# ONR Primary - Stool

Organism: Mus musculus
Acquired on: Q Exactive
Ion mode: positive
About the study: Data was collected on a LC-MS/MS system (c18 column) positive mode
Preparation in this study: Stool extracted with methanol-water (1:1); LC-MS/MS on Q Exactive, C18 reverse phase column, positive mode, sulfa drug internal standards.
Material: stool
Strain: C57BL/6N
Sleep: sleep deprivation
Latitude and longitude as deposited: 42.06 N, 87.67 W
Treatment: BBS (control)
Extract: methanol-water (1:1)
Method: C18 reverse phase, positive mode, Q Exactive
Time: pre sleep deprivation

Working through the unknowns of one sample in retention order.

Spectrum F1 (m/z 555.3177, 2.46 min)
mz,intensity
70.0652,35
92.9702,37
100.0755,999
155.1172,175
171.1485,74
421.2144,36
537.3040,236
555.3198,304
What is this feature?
Best ion formula, uncertain: C30H43N4O6+. A better scan would help confirm this. Confidence 0.67.
Assigned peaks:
555.3198 = C30H43N4O6+ precursor
537.3040 = C30H41N4O5+
171.1485 = C9H19N2O+
155.1172 = C8H15N2O+
100.0755 = C5H10NO+

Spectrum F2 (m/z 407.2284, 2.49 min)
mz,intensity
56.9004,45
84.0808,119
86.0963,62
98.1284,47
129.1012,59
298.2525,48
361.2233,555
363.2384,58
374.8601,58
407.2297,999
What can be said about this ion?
Best ion formula, uncertain: C20H31N4O5+. This spectrum alone may not be enough to confirm it. Confidence 0.67.
Ranked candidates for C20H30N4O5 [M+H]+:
Ile-Gln-Phe, CCC(C)C(N)C(=O)NC(CCC(N)=O)C(=O)NC(Cc1ccccc1)C(=O)O (0.22)
Leu-Gln-Phe, CC(C)CC(N)C(=O)NC(CCC(N)=O)C(=O)NC(Cc1ccccc1)C(=O)O (0.07)
none of these (0.71)
Assigned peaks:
407.2297 = C20H31N4O5+ precursor
363.2384 = C19H31N4O3+
361.2233 = C19H29N4O3+
129.1012 = C6H13N2O+
86.0963 = C5H12N+
84.0808 = C5H10N+

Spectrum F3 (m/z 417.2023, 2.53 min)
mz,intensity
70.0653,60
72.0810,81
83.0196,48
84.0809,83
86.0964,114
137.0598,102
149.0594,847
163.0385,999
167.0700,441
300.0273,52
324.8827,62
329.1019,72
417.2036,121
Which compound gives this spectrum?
Tentative formulas, best first: C22H29N2O6+ 0.11. Small ions: 137.0598 C8H9O2+, 86.0964 C5H12N+, 84.0809 C5H10N+, 72.0810 C4H10N+, 70.0653 C4H8N+.

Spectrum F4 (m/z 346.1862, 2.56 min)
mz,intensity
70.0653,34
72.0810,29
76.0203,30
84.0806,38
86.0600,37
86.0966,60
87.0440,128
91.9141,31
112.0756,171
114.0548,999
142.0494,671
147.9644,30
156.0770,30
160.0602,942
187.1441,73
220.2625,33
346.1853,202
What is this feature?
Small ions: 160.0602 C6H10NO4+, 142.0494 C6H8NO3+, 114.0548 C5H8NO2+, 112.0756 C6H10NO+, 87.0440 C4H7O2+, 86.0966 C5H12N+.

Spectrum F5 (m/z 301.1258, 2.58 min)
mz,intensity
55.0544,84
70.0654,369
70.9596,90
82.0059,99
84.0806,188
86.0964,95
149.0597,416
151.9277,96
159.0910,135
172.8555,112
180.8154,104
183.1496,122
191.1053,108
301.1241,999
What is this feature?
Small ions: 159.0910 C10H11N2+, 86.0964 C5H12N+, 84.0806 C5H10N+, 70.0654 C4H8N+, 55.0544 C4H7+. Often a marker: 159.0910 (tryptophan immonium), 86.0964 (leucine or isoleucine immonium), 84.0806 (lysine or pipecolate immonium); isomers are possible.

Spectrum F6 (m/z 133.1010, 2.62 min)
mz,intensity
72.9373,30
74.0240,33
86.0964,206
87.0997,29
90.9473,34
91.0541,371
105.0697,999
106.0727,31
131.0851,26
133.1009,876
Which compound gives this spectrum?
Precursor loses C2H4 to 105.0697, C3H6 to 91.0541. Small ions: 105.0697 C8H9+, 91.0541 C7H7+. Often a marker: 91.0541 (benzyl or tropylium); isomers are possible.

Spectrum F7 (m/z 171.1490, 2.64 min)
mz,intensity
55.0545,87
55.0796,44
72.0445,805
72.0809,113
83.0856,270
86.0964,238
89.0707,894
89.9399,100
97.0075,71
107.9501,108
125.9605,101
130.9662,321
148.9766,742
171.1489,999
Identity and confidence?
Tentatively 3-Cyclohexyl-1,1-dimethylurea, CN(C)C(=O)NC1CCCCC1 (C9H18N2O, [M+H]+). Confidence 0.59.
Ranked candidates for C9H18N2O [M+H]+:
3-Cyclohexyl-1,1-dimethylurea, CN(C)C(=O)NC1CCCCC1 (0.59)
none of these (0.41)
Assigned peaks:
171.1489 = C9H19N2O+ precursor
89.0707 = C3H9N2O+
86.0964 = C5H12N+
83.0856 = C6H11+
72.0809 = C4H10N+
72.0445 = C3H6NO+
55.0545 = C4H7+

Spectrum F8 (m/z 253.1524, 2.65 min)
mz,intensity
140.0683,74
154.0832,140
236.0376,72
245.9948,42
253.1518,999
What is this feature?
Best ion formula, uncertain: C11H22N2NaO3+. Confidence 0.60.
Assigned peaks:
253.1518 = C11H22N2NaO3+ precursor
154.0832 = C6H13NNaO2+
140.0683 = C5H11NNaO2+

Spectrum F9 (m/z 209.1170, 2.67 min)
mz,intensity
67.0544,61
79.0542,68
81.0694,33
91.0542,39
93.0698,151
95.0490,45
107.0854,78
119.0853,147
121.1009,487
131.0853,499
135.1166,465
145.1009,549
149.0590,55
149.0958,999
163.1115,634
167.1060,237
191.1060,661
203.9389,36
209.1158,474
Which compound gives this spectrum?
[M+H-H2O]+ of C12H18O4; a weak lead is 12-hydroxyjasmonic acid, O=C(O)CC1CCC(=O)C1CC=CCCO or something close to it. Confidence 0.62.
Ranked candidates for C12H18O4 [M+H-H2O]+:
12-hydroxyjasmonic acid, O=C(O)CC1CCC(=O)C1CC=CCCO (0.22)
4'-hydroxyjasmonic acid, CC(O)C=CCC1C(=O)CCC1CC(=O)O (0.06)
none of these (0.72)
Assigned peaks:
209.1158 = C12H17O3+ precursor
191.1060 = C12H15O2+
167.1060 = C10H15O2+
163.1115 = C11H15O+
149.0958 = C10H13O+
149.0590 = C9H9O2+
145.1009 = C11H13+
135.1166 = C10H15+
131.0853 = C10H11+
121.1009 = C9H13+
119.0853 = C9H11+
107.0854 = C8H11+
95.0490 = C6H7O+
93.0698 = C7H9+
79.0542 = C6H7+
67.0544 = C5H7+

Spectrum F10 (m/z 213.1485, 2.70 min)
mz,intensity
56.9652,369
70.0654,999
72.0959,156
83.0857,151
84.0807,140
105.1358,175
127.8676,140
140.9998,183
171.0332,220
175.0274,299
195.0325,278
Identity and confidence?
Small ions: 83.0857 C6H11+.

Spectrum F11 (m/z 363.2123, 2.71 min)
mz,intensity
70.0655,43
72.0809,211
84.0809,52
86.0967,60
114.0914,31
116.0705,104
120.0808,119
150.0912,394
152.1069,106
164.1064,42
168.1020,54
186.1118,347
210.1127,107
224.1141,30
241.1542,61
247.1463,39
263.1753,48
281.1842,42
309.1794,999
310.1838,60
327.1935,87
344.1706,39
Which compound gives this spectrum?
C16H31N2O7+; most likely C16H30N2O7 as [M+H]+. No structure assigned. Confidence 0.73.
Assigned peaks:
309.1794 = C16H25N2O4+
263.1753 = C15H23N2O2+
241.1542 = C12H21N2O3+
186.1118 = C9H16NO3+
168.1020 = C9H14NO2+
164.1064 = C10H14NO+
152.1069 = C9H14NO+
150.0912 = C9H12NO+
120.0808 = C8H10N+
116.0705 = C5H10NO2+
86.0967 = C5H12N+
84.0809 = C5H10N+
72.0809 = C4H10N+
70.0655 = C4H8N+

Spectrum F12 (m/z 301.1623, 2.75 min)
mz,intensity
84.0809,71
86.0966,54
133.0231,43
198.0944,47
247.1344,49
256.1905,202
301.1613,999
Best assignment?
Small ions: 86.0966 C5H12N+, 84.0809 C5H10N+. Often a marker: 86.0966 (leucine or isoleucine immonium), 84.0809 (lysine or pipecolate immonium); isomers are possible.

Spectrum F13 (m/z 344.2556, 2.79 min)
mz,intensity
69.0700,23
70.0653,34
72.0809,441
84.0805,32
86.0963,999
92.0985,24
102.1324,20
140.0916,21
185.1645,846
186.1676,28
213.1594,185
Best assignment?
[M+H]+ of C17H33N3O4; a weak lead is Val-Leu-Ile, CCC(C)C(NC(=O)C(CC(C)C)NC(=O)C(N)C(C)C)C(=O)O or something close to it. Likely class: Polypeptides. Confidence 0.52.
Ranked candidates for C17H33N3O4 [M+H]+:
Val-Ile-Ile, CCC(C)C(NC(=O)C(NC(=O)C(N)C(C)C)C(C)CC)C(=O)O (0.06)
Val-Ile-Leu, CCC(C)C(NC(=O)C(N)C(C)C)C(=O)NC(CC(C)C)C(=O)O (0.04)
Val-Leu-Ile, CCC(C)C(NC(=O)C(CC(C)C)NC(=O)C(N)C(C)C)C(=O)O (0.03)
none of these (0.87)
Assigned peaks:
213.1594 = C11H21N2O2+
185.1645 = C10H21N2O+
86.0963 = C5H12N+
72.0809 = C4H10N+

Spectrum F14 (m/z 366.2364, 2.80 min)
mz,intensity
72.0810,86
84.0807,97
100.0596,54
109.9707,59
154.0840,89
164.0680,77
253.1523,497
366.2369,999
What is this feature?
Best ion formula, uncertain: C17H33N3NaO4+. Confidence 0.66.
Assigned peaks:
366.2369 = C17H33N3NaO4+ precursor
253.1523 = C11H22N2NaO3+
164.0680 = C7H11NNaO2+
154.0840 = C6H13NNaO2+
84.0807 = C5H10N+
72.0810 = C4H10N+

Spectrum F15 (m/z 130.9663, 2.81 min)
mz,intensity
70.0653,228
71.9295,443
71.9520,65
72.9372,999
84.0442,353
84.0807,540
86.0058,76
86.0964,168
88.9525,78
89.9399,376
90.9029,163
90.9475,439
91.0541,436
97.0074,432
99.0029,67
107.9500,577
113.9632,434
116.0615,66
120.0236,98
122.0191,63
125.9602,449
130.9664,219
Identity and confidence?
Reads as inorganic or metal-containing ion. Confidence 0.80.
